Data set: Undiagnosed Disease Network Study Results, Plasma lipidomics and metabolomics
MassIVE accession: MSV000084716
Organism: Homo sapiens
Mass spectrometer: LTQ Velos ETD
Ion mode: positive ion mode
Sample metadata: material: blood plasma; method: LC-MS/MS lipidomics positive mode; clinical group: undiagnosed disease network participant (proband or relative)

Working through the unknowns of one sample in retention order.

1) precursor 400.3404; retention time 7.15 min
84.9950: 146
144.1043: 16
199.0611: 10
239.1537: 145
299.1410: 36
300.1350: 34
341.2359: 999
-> Ion formula C23H46NO4+; adduct and structure open. This scan alone may not settle the call. Some main peaks are unassigned, so the spectrum may be mixed.

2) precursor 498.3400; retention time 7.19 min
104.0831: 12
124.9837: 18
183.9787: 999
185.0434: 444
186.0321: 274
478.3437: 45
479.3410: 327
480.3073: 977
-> Ion formula probably C27H48NO7+. This scan alone may not settle the call.

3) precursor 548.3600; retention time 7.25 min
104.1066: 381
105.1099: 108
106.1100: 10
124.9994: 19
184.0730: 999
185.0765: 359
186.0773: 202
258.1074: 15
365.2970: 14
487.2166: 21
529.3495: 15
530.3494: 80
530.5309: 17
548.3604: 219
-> Tentatively the lipid LPC 20:3 (C28H52NO7P, [M+H]+). What was isolated is the M+2 isotope of that ion.

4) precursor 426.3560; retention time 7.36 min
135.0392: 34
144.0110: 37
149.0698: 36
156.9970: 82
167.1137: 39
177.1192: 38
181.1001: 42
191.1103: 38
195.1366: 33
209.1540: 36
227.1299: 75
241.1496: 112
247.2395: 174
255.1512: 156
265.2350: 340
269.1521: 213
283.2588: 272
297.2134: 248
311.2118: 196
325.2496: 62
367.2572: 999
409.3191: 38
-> Ion formula probably C25H48NO4+. This scan alone may not settle the call. Some main peaks are unassigned, so the spectrum may be mixed.

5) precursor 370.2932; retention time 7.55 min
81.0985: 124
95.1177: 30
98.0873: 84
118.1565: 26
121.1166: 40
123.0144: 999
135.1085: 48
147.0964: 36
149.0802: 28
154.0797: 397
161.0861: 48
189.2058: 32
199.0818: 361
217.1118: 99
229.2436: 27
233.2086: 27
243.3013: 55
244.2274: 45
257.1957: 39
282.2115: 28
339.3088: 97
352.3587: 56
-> Ion formula probably C21H40NO4+. This scan alone may not settle the call. Some main peaks are unassigned, so the spectrum may be mixed.

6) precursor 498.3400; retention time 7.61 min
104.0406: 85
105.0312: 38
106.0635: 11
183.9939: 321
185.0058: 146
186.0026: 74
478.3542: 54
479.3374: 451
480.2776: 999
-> Ion formula probably C27H48NO7+. Some main peaks are unassigned, so the spectrum may be mixed.

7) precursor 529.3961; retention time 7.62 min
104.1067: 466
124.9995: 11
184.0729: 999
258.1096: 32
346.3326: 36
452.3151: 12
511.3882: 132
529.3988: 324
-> Losses from the precursor: H2O to 511.3882. Tentative formulas, best first: C32H53N2O4+ (89% of fragment height). If right, neutral C32H52N2O4, [M+H]+. Under C32H53N2O4+: fragment formulas: 511.3882 C32H51N2O3+, 104.1067 C5H14NO+.

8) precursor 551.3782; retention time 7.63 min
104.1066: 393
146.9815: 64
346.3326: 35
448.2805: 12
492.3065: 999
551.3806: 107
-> Losses from the precursor: C3H9N to 492.3065. Low-mass fragments fit 104.1066 C5H14NO+.

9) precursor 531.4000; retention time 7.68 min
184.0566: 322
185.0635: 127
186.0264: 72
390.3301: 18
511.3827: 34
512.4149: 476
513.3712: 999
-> Ion formula probably C33H55O5+. This scan alone may not settle the call. Some main peaks are unassigned, so the spectrum may be mixed.

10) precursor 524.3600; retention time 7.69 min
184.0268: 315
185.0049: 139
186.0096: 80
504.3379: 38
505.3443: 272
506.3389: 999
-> Ion formula probably C26H53NO7P+. What was isolated is the M+2 isotope of that ion.

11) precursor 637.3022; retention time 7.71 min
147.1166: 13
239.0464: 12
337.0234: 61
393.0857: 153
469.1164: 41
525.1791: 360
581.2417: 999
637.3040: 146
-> Losses from the precursor: C4H8 to 581.2417. Tentative formulas, best first: C29H49O15+ (96% of fragment height). If right, neutral C29H48O15, [M+H]+. Under C29H49O15+: assigned ions: 581.2417 C25H41O15+, 525.1791 C21H33O15+, 469.1164 C17H25O15+, 393.0857 C11H21O15+, 337.0234 C7H13O15+.

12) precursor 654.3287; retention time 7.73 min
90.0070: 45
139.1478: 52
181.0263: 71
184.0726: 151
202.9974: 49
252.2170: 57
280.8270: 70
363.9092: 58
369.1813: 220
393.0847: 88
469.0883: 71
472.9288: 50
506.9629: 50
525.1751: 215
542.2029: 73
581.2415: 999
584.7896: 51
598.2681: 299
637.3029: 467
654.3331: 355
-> Ion formula probably C33H54NO8P2+. The call may need more than this one scan.
Fragment ions: 139.1478 C10H19+; 181.0263 C5H10O5P+; 184.0726 C5H15NO4P+; 369.1813 C19H30O5P+; 393.0847 C15H23O8P2+; 542.2029 C25H38NO8P2+; 581.2415 C29H43O8P2+ (loss of C4H11N); 598.2681 C29H46NO8P2+ (loss of C4H8); 637.3029 C33H51O8P2+ (loss of NH3); 654.3331 C33H54NO8P2+ (precursor)

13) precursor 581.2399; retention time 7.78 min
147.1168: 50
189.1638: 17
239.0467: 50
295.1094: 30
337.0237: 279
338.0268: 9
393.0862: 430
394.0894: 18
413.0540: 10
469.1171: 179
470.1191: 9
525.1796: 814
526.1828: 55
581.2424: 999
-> Losses from the precursor: C4H8 to 525.1796. Low-mass fragments fit 147.1168 C11H15+.

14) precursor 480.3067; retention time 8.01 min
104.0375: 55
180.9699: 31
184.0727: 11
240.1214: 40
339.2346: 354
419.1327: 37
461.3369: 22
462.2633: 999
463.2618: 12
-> Ion formula C23H47NO7P+; adduct and structure open. This scan alone may not settle the call. Some main peaks are unassigned, so the spectrum may be mixed.

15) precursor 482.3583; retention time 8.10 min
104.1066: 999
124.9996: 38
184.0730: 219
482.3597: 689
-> Likely the lipid LPC O-16:0 (C24H52NO6P, [M+H]+).
Fragment ions: 104.1066 C5H14NO+; 184.0730 C5H15NO4P+; 482.3597 C24H53NO6P+ (precursor)

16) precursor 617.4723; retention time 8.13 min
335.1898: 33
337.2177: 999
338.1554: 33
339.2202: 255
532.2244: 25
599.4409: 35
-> Ion formula probably C36H66NaO6+. This scan alone may not settle the call.

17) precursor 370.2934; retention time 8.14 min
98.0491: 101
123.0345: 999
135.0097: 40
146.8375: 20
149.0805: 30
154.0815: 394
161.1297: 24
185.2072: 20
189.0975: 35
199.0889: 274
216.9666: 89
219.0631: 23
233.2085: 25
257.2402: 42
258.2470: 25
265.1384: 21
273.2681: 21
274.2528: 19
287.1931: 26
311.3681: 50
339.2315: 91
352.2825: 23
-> Ion formula probably C21H40NO4+. Some main peaks are unassigned, so the spectrum may be mixed.

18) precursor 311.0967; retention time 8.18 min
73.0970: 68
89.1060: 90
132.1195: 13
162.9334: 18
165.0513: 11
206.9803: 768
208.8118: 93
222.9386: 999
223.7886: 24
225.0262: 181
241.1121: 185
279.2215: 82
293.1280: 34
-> Reads as siloxane background ion. This scan alone may not settle the call.

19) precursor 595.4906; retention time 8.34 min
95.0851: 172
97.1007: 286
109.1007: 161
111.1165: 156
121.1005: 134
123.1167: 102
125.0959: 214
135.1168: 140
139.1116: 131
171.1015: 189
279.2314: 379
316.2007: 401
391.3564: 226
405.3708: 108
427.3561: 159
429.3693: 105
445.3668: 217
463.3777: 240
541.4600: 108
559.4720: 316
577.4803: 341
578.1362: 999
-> Ion formula probably C36H67O6+. The call may need more than this one scan.
Fragment ions: 95.0851 C7H11+; 97.1007 C7H13+; 109.1007 C8H13+; 111.1165 C8H15+; 121.1005 C9H13+; 123.1167 C9H15+; 125.0959 C8H13O+; 135.1168 C10H15+; 139.1116 C9H15O+; 171.1015 C9H15O3+; 279.2314 C18H31O2+; 391.3564 C26H47O2+; 405.3708 C27H49O2+; 463.3777 C29H51O4+; 541.4600 C36H61O3+ (loss of 3 H2O); 559.4720 C36H63O4+ (loss of 2 H2O); 577.4803 C36H65O5+ (loss of H2O)

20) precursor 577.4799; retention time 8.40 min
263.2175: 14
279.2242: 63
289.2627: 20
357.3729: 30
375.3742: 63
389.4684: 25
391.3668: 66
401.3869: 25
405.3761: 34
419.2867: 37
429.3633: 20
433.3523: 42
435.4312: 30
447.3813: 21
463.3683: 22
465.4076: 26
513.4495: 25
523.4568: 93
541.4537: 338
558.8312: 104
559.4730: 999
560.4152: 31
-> Likely formula C36H64O5 ([M+H]+, ion C36H65O5+).

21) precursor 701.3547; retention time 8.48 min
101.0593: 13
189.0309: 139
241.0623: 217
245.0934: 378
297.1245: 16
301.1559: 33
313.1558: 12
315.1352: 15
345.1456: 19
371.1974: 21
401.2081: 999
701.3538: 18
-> Ion formula probably C35H59O10P2+.
Fragment ions: 189.0309 C7H10O4P+; 241.0623 C11H14O4P+; 245.0934 C11H18O4P+; 401.2081 C20H34O6P+; 701.3538 C35H59O10P2+ (precursor)

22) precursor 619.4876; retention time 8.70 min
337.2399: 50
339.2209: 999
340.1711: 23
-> Ion formula probably C36H68NaO6+. This scan alone may not settle the call. Some main peaks are unassigned, so the spectrum may be mixed.
